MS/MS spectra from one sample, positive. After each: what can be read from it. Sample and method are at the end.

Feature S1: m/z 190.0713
- intense (> 33 %): 130.050 [C5H8NO3+ (piece *CC(NC(C)=O)C(=O)O)]
- moderate (8–33 %): 72.081 [C4H10N+ (loss of C3H2O5)]	84.044 [C4H6NO+ (loss of C3H6O4)]	101.060 [C5H9O2+ (loss of C2H3NO3)]	102.055 [C4H8NO2+ (loss of C3H4O3)]	118.086 [C5H12NO2+ (loss of C2O3)]	148.061 [C5H10NO4+ (loss of C2H2O)]	154.123	172.133
- faint (≤ 8 %): 55.055 [C4H7+ (loss of C3H5NO5)]	90.091 [C4H12NO+ (loss of C3O4)]	100.076 [C5H10NO+ (loss of C2H2O4)]	131.053	131.071 [C6H11O3+ (loss of CHNO2)]
Interpretation: [M+H]+ of C7H11NO5, probably N-acetyl-dl-glutamic acid, CC(=O)NC(CCC(=O)O)C(=O)O. Likely class: Carboxylic acids and derivatives. Retention 0.3 min.
Chance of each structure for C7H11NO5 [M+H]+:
- 0.88 N-acetyl-dl-glutamic acid, CC(=O)NC(CCC(=O)O)C(=O)O
- 0.12 other

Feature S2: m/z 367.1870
- intense (> 33 %): 182.118 [C10H16NO2+ (loss of C8H11NO4)]	208.097 [C11H14NO3+ (loss of C7H13NO3)]	226.108 [C11H16NO4+ (loss of C7H11NO2)]	258.113 [C15H16NO3+ (loss of C3H11NO3)]	304.119 [C16H18NO5+ (loss of C2H9NO)]
- moderate (8–33 %): 72.081 [C4H10N+]	166.086 [C9H12NO2+]	167.071 [C9H11O3+]	177.091 [C11H13O2+ (loss of C7H14N2O4)]	181.050 [C9H9O4+ (loss of C9H18N2O2)]	209.081 [C11H13O4+ (loss of C7H14N2O2)]	227.092 [C11H15O5+ (loss of C7H12N2O)]	257.128 [C15H17N2O2+ (loss of C3H10O4)]	286.108 [C16H16NO4+ (loss of C2H11NO2)]
Interpretation: Tentative composition C18H27N2O6+. A better scan would help confirm this. Retention 2.9 min.

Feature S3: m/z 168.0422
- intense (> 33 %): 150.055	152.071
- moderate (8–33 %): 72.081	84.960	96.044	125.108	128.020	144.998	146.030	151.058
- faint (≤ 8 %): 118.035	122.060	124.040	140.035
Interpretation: Tentative composition C9H7NNaO+. Another ion of the same compound would help confirm this. Some main peaks are unassigned, so the spectrum may be mixed. Retention 0.3 min.

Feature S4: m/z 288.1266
- intense (> 33 %): 242.121 [C12H20NO2S+ (loss of CH2O2)]	288.126 [C13H22NO4S+ precursor]
- moderate (8–33 %): 72.081 [C4H10N+]	90.977	95.086 [C7H11+ (loss of C6H11NO4S)]	130.066 [C9H8N+ (loss of C4H14O4S)]	201.095 [C10H17O2S+ (loss of C3H5NO2)]	228.105 [C11H18NO2S+ (loss of C2H4O2)]	243.124
- faint (≤ 8 %): 88.039 [C3H6NO2+]	100.076 [C5H10NO+ (loss of C8H12O3S)]	164.071 [C9H10NO2+ (loss of C4H12O2S)]	220.935	225.034
Interpretation: Tentative composition C13H22NO4S+. Retention 2.9 min.

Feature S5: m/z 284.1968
- intense (> 33 %): 124.087 [C6H10N3+ (loss of C8H16O3)]	142.098 [C6H12N3O+ (loss of C8H14O2)]	188.071	266.186 [C14H24N3O2+ (loss of H2O)]	284.197 [C14H26N3O3+ precursor]
- moderate (8–33 %): 81.045 [C4H5N2+]	83.086 [C6H11+]	107.061 [C6H7N2+ (loss of C8H19NO3)]	125.071 [C6H9N2O+ (loss of C8H17NO2)]	146.060 [C9H8NO+ (loss of C5H18N2O2)]	164.930	205.098	248.176 [C14H22N3O+ (loss of 2 H2O)]	267.190
Interpretation: Likely formula C14H25N3O3 ([M+H]+, ion C14H26N3O3+). Retention 0.8 min.

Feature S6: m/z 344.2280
- intense (> 33 %): 72.081	89.060 [C4H9O2+]	133.086 [C6H13O3+]	187.108
- moderate (8–33 %): 70.065	86.097	132.102	177.112 [C8H17O4+ (loss of C6H17NO4)]	215.102	327.202 [C14H31O8+ (loss of NH3)]
- faint (≤ 8 %): 84.081	90.063	91.888	142.087
Interpretation: Ion formula C14H34NO8+; adduct and structure open. Likely class: Organooxygen compounds. A better scan would help confirm this. Retention 2.2 min.

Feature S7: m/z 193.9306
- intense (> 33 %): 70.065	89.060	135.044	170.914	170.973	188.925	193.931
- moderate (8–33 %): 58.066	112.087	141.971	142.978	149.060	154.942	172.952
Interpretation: Reads as inorganic or metal-containing ion. Retention 0.8 min.

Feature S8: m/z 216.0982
- intense (> 33 %): 70.065 [C4H8N+ (loss of C4H6N2O4)]	72.081 [C4H10N+ (loss of C4H4N2O4)]	114.055 [C5H8NO2+ (loss of C3H6N2O2)]	129.103 [C6H13N2O+ (loss of C2HNO3)]	158.081 [C7H12NO3+ (loss of CH2N2O)]	171.065	171.113	181.050	198.077	198.088 [C8H12N3O3+ (loss of H2O)]	199.061	216.102
- moderate (8–33 %): 116.071 [C5H10NO2+ (loss of C3H4N2O2)]	192.978
Interpretation: Tentative composition C8H14N3O4+. Retention 0.6 min.

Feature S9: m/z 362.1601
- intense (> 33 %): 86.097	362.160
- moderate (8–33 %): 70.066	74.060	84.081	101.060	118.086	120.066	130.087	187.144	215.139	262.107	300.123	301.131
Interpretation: Candidate ion formulas, none certain: C19H24NO6+ (81% of fragment height). Assuming C19H24NO6+: fragments: 300.123 C17H18NO4+, 262.107 C14H16NO4+, 101.060 C5H9O2+. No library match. Retention 0.5 min.

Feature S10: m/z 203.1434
- intense (> 33 %): 109.065 [C7H9O+ (loss of C7H10)]	119.086 [C9H11+ (loss of C5H8O)]	159.117 [C12H15+ (loss of C2H4O)]
- moderate (8–33 %): 90.977	123.081 [C8H11O+ (loss of C6H8)]	127.076	160.120	169.086	169.123	203.143 [C14H19O+ precursor]
- faint (≤ 8 %): 113.964	128.951	148.076	187.097
Interpretation: Ion formula C14H19O+; adduct and structure open. A better scan would help confirm this. Retention 2.8 min.

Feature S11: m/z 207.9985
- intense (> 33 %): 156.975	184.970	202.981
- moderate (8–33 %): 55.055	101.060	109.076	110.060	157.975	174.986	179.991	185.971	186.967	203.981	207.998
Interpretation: Reads as inorganic or metal-containing ion. Retention 0.3 min.

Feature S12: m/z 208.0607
- intense (> 33 %): 162.055 [C9H8NO2+ (loss of CH2O2)]
- moderate (8–33 %): 163.058	184.970	190.050 [C10H8NO3+ (loss of H2O)]
- faint (≤ 8 %): 84.960	144.045 [C9H6NO+ (loss of CH2O2 + H2O)]	146.060 [C9H8NO+ (loss of CH2O3)]	148.112	156.975
Interpretation: Likely formula C10H9NO4 ([M+H]+, ion C10H10NO4+). Retention 0.7 min.

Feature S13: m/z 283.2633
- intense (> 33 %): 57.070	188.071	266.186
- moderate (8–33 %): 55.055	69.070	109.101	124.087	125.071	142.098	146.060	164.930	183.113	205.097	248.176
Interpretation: By mass alone: 109.101 C8H13+, 69.070 C5H9+, 57.070 C4H9+, 55.055 C4H7+. No confident formula. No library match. Retention 0.7 min.

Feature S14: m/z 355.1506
- intense (> 33 %): 232.097 [C13H14NO3+ (loss of C3H9NO4)]	259.108 [C14H15N2O3+ (loss of C2H8O4)]	319.129 [C16H19N2O5+ (loss of 2 H2O)]
- moderate (8–33 %): 86.097 [C5H12N+]	90.977	164.071 [C9H10NO2+ (loss of C7H13NO5)]	182.082 [C9H12NO3+ (loss of C7H11NO4)]	193.097 [C10H13N2O2+ (loss of C6H10O5)]	214.053	218.081 [C12H12NO3+ (loss of C4H11NO4)]	263.103 [C13H15N2O4+ (loss of C3H8O3)]	277.118 [C14H17N2O4+ (loss of C2H6O3)]	320.132	337.140 [C16H21N2O6+ (loss of H2O)]
Interpretation: Likely formula C16H22N2O7 ([M+H]+, ion C16H23N2O7+). Retention 2.7 min.

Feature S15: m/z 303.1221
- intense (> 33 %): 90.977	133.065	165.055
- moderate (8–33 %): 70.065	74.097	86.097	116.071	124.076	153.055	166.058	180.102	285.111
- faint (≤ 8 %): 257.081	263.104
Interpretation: Neutral losses: H2O to 285.111. By mass alone: 153.055 C8H9O3+, 124.076 C7H10NO+, 116.071 C5H10NO2+, 86.097 C5H12N+, 74.097 C4H12N+, 70.065 C4H8N+. No confident formula. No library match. Retention 2.9 min.

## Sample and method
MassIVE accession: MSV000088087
